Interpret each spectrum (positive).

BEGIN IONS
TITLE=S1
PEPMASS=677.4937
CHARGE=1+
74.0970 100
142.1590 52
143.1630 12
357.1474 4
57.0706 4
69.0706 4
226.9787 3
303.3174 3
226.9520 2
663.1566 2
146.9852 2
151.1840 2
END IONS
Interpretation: Low-mass fragments fit 142.1590 C9H20N+, 74.0970 C4H12N+. Observed at 11.9 min.

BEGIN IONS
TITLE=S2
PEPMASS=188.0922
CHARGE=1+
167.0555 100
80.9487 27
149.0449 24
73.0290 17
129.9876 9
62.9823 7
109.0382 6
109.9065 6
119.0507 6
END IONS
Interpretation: Likely siloxane background ion. Estimated probability 0.95. Observed at 11.9 min.

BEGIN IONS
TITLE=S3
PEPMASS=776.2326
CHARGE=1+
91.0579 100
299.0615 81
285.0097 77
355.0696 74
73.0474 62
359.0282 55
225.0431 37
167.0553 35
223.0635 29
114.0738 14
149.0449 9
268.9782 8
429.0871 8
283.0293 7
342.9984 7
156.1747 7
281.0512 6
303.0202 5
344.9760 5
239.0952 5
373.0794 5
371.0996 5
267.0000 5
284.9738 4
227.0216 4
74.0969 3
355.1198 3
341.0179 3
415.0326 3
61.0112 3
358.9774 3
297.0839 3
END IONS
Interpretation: Likely siloxane background ion. Estimated probability 0.95. Observed at 11.9 min.

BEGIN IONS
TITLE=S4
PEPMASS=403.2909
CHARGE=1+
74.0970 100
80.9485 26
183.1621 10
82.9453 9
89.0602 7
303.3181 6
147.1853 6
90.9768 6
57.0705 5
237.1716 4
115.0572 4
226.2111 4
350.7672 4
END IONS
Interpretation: Low-mass fragments fit 89.0602 C4H9O2+, 74.0970 C4H12N+. Observed at 11.9 min.

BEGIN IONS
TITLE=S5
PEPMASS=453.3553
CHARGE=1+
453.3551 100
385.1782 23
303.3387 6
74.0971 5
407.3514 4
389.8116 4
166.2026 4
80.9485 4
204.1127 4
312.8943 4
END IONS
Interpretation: Neutral losses: CH2O2 to 407.3514. Low-mass fragments fit 74.0971 C4H12N+. Observed at 12.0 min.

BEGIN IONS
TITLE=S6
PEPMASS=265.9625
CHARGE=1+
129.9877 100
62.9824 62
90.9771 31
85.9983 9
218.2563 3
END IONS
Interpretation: Likely inorganic or metal-containing ion. Estimated probability 0.80. Observed at 12.0 min.

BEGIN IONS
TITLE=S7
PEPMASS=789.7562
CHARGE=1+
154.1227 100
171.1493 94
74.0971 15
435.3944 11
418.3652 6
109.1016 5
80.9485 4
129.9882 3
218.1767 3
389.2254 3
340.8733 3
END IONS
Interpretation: Low-mass fragments fit 171.1493 C9H19N2O+, 154.1227 C9H16NO+, 109.1016 C8H13+, 74.0971 C4H12N+. Observed at 12.0 min.

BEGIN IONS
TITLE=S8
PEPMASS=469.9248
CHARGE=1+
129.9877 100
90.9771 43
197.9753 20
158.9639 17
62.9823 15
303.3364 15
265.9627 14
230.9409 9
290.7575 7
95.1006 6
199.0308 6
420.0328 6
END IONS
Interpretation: Likely inorganic or metal-containing ion. Estimated probability 0.80. Observed at 12.1 min.

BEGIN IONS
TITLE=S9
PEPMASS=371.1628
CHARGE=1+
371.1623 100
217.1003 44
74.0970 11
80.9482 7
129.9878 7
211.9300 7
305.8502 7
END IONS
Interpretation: Likely siloxane background ion. This scan alone may not settle the call. Estimated probability 0.93. Observed at 12.2 min.

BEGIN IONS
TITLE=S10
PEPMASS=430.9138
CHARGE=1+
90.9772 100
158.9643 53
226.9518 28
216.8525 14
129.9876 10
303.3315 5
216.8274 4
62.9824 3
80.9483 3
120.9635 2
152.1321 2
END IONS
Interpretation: Probably not a sample metabolite as such: salt cluster ion, C6H6O12Na7+. Estimated probability 0.84. Observed at 12.3 min.

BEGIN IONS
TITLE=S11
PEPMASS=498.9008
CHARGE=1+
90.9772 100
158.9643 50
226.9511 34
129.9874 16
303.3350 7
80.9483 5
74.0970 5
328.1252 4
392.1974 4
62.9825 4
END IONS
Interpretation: Probably not a sample metabolite as such: salt cluster ion, C7H3O10F6Na6+. Estimated probability 0.96. Observed at 12.3 min.

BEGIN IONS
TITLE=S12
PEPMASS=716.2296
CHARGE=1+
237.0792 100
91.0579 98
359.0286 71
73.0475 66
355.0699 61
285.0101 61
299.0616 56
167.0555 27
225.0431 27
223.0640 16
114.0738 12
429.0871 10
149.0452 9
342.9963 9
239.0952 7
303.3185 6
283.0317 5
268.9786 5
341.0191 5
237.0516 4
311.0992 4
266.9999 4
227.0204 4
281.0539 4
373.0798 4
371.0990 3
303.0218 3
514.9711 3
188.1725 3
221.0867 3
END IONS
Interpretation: Likely siloxane background ion. Estimated probability 0.95. Observed at 12.4 min.

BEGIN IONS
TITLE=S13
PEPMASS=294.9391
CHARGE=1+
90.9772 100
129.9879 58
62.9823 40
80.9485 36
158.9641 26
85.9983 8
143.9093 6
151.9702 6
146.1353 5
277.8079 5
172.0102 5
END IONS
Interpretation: Likely inorganic or metal-containing ion. Estimated probability 0.80. Observed at 12.4 min.

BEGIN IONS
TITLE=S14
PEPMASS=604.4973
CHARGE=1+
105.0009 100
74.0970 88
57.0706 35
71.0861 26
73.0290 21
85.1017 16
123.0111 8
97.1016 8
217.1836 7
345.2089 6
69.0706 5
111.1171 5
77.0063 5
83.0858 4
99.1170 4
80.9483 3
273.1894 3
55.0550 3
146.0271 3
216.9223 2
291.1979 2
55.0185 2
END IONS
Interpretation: Tentative composition C34H70NO5S+. Estimated probability 0.64. Observed at 12.5 min.
Annotated peaks: 57.0706 C4H9+; 69.0706 C5H9+; 71.0861 C5H11+; 73.0290 C3H5O2+; 77.0063 C2H5OS+; 83.0858 C6H11+; 85.1017 C6H13+; 97.1016 C7H13+; 105.0009 C3H5O2S+; 111.1171 C8H15+; 123.0111 C3H7O3S+

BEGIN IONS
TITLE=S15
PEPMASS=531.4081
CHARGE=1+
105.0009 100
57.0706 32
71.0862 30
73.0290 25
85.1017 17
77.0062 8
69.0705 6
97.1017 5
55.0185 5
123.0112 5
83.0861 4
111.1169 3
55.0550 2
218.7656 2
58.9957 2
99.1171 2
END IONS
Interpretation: Likely CCCCCCCCCCCCOC(=O)CCSCCC(=O)OCCCCCCC(O)CCCCC or a close isomer (C30H58O5S, [M+H]+). Estimated probability 0.87. Observed at 12.5 min.
Structure candidates for C30H58O5S [M+H]+, most likely first: 30% Didodecyl 3,3'-sulphinylbispropionate, CCCCCCCCCCCCOC(=O)CC[S+]([O-])CCC(=O)OCCCCCCCCCCCC; 5% CCCCCCCCCCCCOC(=O)CCSCCC(=O)OCCCCCCC(O)CCCCC; 4% CCCCCCCCCCCCOC(=O)CCSCC(O)C(=O)OCCCCCCCCCCCC; 3% CC(C)CCCCCCCCCOC(=O)CC[S+]([O-])CCC(=O)OCCCCCCCCCC(C)C (in silico); 3% CCCCCCCCCCCCOC(=O)CCSCCC(=O)OCCCCCCCCCCCCO (in silico); 55% other
Annotated peaks: 55.0185 C3H3O+; 57.0706 C4H9+; 69.0705 C5H9+; 71.0862 C5H11+; 73.0290 C3H5O2+; 77.0062 C2H5OS+; 85.1017 C6H13+; 97.1017 C7H13+; 105.0009 C3H5O2S+; 123.0112 C3H7O3S+

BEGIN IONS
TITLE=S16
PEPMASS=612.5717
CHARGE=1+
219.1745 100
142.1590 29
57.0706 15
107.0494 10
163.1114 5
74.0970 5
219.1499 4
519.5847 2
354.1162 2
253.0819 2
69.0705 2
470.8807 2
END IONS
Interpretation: Formula candidates: C41H74NO2+ 0.77. Under C41H74NO2+: fragment formulas: 219.1745 C15H23O+, 163.1114 C11H15O+, 142.1590 C9H20N+, 107.0494 C7H7O+, 74.0970 C4H12N+, 57.0706 C4H9+. Observed at 12.5 min.

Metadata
Source given for the study: environmental samples
Instrument: Q Exactive HF
Preparation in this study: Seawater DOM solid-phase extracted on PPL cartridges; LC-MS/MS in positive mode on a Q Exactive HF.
This injection: setting: incubation experiment E2; extract: PPL solid-phase extraction; material: seawater dissolved organic matter; method: LC-MS/MS positive mode, Q Exactive HF
Data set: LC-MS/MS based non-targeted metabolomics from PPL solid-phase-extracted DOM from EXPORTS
